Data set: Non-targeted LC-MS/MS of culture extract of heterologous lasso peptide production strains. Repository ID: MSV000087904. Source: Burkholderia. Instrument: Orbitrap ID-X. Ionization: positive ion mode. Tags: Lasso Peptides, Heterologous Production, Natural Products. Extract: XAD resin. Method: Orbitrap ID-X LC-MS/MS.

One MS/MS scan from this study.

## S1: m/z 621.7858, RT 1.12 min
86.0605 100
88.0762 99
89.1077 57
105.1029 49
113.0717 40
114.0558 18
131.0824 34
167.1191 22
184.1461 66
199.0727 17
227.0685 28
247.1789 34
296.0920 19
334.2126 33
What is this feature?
Low-mass fragments fit 105.1029 C4H13N2O+, 89.1077 C4H13N2+, 88.0762 C4H10NO+, 86.0605 C4H8NO+.
